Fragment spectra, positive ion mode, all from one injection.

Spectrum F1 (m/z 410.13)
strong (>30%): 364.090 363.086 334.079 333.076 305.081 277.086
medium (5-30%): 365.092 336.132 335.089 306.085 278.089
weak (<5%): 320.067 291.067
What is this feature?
Best ion formula, uncertain: C23H21O7+. The selected precursor is its M+1 isotope peak. Confidence 0.70. Observed at 5.0 min.

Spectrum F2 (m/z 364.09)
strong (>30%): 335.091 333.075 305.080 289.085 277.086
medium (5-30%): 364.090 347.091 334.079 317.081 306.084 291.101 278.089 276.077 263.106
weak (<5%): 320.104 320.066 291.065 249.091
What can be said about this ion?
Best ion formula, uncertain: C21H15O6+. The selected precursor is its M+1 isotope peak. Confidence 0.86. Observed at 4.6 min.

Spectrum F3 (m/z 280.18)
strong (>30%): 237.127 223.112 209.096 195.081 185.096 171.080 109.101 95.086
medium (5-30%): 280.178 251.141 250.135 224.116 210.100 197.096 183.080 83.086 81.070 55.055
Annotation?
Likely calcium adduct ion: CaC12H29N2ONa+. Confidence 0.51. Observed at 5.2 min.

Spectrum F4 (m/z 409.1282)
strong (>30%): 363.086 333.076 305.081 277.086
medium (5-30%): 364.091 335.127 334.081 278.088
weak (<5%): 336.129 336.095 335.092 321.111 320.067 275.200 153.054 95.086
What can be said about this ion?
No annotation. Observed at 5.0 min.

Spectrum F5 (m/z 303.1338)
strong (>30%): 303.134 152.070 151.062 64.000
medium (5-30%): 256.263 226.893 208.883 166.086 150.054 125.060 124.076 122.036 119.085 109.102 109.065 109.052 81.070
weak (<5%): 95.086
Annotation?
Possibly a dimer of the ion at 152.070. Low-mass fragments fit 152.070 C8H10NO2+, 125.060 C7H9O2+, 124.076 C7H10NO+, 119.085 C9H11+, 109.102 C8H13+, 109.065 C7H9O+, 95.086 C7H11+, 81.070 C6H9+. Observed at 4.7 min.

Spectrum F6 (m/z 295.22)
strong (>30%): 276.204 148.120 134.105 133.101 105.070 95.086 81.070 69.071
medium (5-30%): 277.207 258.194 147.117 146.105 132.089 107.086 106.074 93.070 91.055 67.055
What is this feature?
Low-mass fragments fit 147.117 C11H15+, 107.086 C8H11+, 105.070 C8H9+, 95.086 C7H11+, 93.070 C7H9+, 91.055 C7H7+, 81.070 C6H9+, 69.071 C5H9+, 67.055 C5H7+. Often a marker: 91.055 (benzyl or tropylium); isomers are possible. Observed at 5.1 min.

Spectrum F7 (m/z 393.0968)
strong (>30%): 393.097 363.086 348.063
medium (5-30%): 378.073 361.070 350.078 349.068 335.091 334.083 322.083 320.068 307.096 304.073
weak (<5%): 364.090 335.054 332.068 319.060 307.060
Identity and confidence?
Not annotated. Observed at 4.8 min.

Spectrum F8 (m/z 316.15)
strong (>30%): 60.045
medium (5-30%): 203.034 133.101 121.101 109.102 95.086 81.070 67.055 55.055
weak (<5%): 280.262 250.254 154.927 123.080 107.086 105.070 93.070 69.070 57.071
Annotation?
Low-mass fragments fit 109.102 C8H13+, 95.086 C7H11+, 81.070 C6H9+, 67.055 C5H7+, 60.045 C2H6NO+, 55.055 C4H7+. Observed at 4.8 min.

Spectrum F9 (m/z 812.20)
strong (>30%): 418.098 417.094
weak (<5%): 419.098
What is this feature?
Best ion formula, uncertain: C44H36NaO14+. The selected precursor is its M+1 isotope peak. Confidence 0.57. Observed at 4.6 min.

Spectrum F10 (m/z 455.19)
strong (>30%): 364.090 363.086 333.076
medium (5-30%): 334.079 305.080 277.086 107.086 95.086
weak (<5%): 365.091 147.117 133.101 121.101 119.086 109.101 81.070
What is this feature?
Low-mass fragments fit 107.086 C8H11+, 95.086 C7H11+. Observed at 5.0 min.

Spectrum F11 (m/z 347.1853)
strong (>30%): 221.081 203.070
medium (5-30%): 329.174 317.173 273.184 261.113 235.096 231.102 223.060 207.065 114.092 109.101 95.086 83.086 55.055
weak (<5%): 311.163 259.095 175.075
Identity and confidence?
Low-mass fragments fit 114.092 C6H12NO+, 109.101 C8H13+, 95.086 C7H11+, 83.086 C6H11+, 55.055 C4H7+. Observed at 4.5 min.

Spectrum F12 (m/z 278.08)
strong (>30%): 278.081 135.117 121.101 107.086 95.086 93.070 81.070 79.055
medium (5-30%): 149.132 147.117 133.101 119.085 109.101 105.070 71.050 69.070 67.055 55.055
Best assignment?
Low-mass fragments fit 119.085 C9H11+, 109.101 C8H13+, 107.086 C8H11+, 105.070 C8H9+, 95.086 C7H11+, 93.070 C7H9+, 81.070 C6H9+, 79.055 C6H7+, 71.050 C4H7O+, 69.070 C5H9+, 67.055 C5H7+, 55.055 C4H7+. Observed at 4.5 min.

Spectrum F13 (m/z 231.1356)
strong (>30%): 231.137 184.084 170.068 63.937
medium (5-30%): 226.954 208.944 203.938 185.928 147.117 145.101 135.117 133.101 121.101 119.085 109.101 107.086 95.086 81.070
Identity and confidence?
Low-mass fragments fit 147.117 C11H15+, 135.117 C10H15+, 119.085 C9H11+, 109.101 C8H13+, 107.086 C8H11+, 95.086 C7H11+, 81.070 C6H9+. Observed at 4.5 min.

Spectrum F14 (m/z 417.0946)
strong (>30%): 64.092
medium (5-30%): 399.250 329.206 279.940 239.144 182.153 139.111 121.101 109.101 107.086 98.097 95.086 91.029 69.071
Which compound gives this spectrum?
Low-mass fragments fit 109.101 C8H13+, 107.086 C8H11+, 98.097 C6H12N+, 95.086 C7H11+, 91.029 C5H3N2+. Observed at 4.7 min.

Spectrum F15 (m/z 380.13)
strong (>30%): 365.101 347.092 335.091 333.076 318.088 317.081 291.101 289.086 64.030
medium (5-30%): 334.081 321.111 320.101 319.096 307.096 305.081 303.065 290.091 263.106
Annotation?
Unassigned. Observed at 5.1 min.

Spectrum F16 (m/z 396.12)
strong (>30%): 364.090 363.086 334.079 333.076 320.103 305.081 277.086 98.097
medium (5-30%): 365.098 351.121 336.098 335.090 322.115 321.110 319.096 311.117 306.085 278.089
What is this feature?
Low-mass fragments fit 98.097 C6H12N+. Observed at 4.6 min.

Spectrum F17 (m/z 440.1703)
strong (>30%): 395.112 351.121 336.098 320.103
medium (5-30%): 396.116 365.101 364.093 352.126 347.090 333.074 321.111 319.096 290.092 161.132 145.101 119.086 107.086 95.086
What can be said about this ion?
Low-mass fragments fit 161.132 C12H17+, 145.101 C11H13+, 119.086 C9H11+, 107.086 C8H11+, 95.086 C7H11+. Observed at 4.6 min.

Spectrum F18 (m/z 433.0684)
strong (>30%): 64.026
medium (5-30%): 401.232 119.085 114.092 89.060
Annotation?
Low-mass fragments fit 114.092 C6H12NO+, 89.060 C4H9O2+. Observed at 4.6 min.

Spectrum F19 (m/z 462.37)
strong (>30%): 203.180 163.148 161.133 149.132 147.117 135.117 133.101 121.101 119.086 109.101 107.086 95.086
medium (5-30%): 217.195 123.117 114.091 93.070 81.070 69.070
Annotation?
Low-mass fragments fit 163.148 C12H19+, 161.133 C12H17+, 149.132 C11H17+, 147.117 C11H15+, 135.117 C10H15+, 123.117 C9H15+, 119.086 C9H11+, 114.091 C6H12NO+, 109.101 C8H13+, 107.086 C8H11+, 95.086 C7H11+, 93.070 C7H9+, 81.070 C6H9+, 69.070 C5H9+. Observed at 5.1 min.

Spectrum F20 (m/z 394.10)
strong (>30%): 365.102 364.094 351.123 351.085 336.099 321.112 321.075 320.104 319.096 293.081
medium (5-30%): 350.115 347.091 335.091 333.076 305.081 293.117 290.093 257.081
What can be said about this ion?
No annotation. Observed at 4.6 min.

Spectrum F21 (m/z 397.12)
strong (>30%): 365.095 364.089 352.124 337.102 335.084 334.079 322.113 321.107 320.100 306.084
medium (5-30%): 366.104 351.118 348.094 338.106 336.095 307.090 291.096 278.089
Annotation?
No annotation. Observed at 4.6 min.

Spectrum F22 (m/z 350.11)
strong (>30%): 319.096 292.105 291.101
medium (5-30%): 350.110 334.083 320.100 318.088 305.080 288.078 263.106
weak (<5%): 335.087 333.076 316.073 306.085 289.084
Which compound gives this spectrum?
Best ion formula, uncertain: C21H17O5+. The selected precursor is its M+1 isotope peak. Confidence 0.83. Observed at 5.0 min.

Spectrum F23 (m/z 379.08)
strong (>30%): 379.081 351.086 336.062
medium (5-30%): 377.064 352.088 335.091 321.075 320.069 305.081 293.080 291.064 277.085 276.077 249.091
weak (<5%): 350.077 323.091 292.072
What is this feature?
Unknown. Observed at 4.7 min.

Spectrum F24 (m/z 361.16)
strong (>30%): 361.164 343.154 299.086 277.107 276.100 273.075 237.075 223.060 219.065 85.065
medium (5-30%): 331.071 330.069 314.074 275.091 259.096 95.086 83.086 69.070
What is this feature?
Low-mass fragments fit 95.086 C7H11+, 85.065 C5H9O+, 83.086 C6H11+, 69.070 C5H9+. Observed at 5.0 min.

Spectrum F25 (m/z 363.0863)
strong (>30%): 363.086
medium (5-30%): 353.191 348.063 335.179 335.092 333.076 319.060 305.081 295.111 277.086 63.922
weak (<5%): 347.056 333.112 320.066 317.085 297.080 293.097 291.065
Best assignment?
Unassigned. Observed at 5.1 min.

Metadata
Species: Euphorbiaceae
Instrument: Q-Exactive Plus
Preparation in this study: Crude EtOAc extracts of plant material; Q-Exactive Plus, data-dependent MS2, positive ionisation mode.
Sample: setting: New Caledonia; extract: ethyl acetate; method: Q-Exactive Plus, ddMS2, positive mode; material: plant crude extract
Study: New Caledonian Euphorbiaceae part1
Accession: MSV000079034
